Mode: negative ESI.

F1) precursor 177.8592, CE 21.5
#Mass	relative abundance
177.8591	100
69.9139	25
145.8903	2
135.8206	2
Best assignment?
Likely inorganic or metal-containing ion. A better scan would help confirm this. Elutes at 1901 s.

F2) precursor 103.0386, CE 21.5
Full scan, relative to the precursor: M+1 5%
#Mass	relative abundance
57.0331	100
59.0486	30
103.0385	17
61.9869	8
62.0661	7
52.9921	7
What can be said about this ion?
Neutral losses: CO2 to 59.0486, CH2O2 to 57.0331. Elutes at 1903 s.

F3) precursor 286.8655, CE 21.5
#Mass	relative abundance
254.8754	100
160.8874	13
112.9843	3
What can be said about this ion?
Likely inorganic or metal-containing ion. A better scan would help confirm this. Elutes at 1903 s.

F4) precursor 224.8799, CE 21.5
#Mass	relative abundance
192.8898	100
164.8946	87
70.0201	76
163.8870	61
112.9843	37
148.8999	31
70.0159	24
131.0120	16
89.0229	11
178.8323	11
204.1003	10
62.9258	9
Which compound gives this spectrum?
Likely inorganic or metal-containing ion. The spectrum may be mixed. Elutes at 1903 s.

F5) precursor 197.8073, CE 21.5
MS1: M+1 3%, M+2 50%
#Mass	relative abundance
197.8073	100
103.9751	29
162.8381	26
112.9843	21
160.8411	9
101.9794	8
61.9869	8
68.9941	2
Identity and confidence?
Likely inorganic or metal-containing ion. Elutes at 1904 s.

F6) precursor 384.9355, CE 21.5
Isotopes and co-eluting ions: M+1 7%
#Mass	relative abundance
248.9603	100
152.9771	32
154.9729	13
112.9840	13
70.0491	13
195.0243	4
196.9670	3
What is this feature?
Likely inorganic or metal-containing ion. Elutes at 1904 s.

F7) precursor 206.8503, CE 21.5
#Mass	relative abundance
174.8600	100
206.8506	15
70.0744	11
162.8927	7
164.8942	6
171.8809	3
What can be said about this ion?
Likely inorganic or metal-containing ion. Elutes at 1904 s.

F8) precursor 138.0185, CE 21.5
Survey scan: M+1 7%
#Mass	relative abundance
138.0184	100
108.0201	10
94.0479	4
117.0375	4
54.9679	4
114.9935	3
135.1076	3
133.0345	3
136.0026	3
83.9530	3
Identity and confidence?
Likely inorganic or metal-containing ion. A better scan would help confirm this. Elutes at 1905 s.

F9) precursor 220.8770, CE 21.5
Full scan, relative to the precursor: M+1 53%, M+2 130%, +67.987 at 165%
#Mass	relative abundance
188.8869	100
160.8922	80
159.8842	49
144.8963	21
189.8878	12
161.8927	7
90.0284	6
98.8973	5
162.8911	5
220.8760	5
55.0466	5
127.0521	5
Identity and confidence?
Likely inorganic or metal-containing ion. Elutes at 1905 s.

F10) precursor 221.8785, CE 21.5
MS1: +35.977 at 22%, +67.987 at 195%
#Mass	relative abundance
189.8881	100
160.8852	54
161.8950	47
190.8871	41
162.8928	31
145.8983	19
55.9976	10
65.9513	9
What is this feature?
Likely inorganic or metal-containing ion. Elutes at 1906 s.

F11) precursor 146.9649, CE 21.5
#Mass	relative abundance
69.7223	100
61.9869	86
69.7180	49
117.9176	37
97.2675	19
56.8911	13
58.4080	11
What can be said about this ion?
Likely inorganic or metal-containing ion. A better scan would help confirm this. The spectrum may be mixed. Elutes at 1906 s.

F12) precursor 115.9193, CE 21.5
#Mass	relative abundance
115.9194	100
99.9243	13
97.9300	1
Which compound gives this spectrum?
Likely inorganic or metal-containing ion. A better scan would help confirm this. Elutes at 1906 s.

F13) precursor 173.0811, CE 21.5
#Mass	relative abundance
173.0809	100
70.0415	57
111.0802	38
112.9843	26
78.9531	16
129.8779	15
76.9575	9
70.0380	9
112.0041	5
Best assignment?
Unknown. Elutes at 1907 s.

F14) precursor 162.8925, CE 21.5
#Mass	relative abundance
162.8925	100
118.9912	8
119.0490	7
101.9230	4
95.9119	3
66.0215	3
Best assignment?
Likely inorganic or metal-containing ion. A better scan would help confirm this. The spectrum may be mixed. Elutes at 1907 s.

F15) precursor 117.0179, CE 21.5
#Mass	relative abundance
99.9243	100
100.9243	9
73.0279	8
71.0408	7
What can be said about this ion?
Likely inorganic or metal-containing ion. The spectrum may be mixed. Elutes at 1907 s.

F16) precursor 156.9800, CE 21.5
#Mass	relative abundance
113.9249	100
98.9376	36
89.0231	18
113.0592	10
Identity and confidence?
Likely inorganic or metal-containing ion. Elutes at 1908 s.

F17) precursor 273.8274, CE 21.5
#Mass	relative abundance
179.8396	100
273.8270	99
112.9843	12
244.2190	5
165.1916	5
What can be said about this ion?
Likely inorganic or metal-containing ion. Elutes at 1908 s.

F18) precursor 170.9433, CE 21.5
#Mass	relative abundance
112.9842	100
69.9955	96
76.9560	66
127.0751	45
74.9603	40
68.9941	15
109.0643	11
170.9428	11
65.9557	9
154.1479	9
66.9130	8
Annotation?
Likely inorganic or metal-containing ion. The spectrum may be mixed. Elutes at 1908 s.

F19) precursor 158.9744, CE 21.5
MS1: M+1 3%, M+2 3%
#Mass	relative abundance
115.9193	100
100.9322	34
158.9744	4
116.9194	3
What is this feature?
Likely inorganic or metal-containing ion. Elutes at 1909 s.

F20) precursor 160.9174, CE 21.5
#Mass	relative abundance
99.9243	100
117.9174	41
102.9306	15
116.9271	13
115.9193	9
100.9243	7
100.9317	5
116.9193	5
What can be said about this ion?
Likely inorganic or metal-containing ion. The spectrum may be mixed. Elutes at 1911 s.

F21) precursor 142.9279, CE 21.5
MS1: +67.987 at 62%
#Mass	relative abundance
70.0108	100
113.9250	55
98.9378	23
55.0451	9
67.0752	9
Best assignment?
Likely inorganic or metal-containing ion. A better scan would help confirm this. Elutes at 1911 s.

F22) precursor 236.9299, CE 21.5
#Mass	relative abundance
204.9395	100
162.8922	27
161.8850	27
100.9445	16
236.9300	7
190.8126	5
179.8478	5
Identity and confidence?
Likely inorganic or metal-containing ion. Elutes at 1911 s.

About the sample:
Source: Solanum lycopersicum
Instrument: Thermo Q Exactive Plus Orbitrap
Sample: method: C30 reversed phase, negative mode; treatment: control (no waterlogging); extract: isopropanol/chloroform/methanol lipid extraction; material: roots; strain: Moneymaker; chromatography: Reversed phase; Thermo Accucore C30 (150 x 2.1mm,2.6um)
Project: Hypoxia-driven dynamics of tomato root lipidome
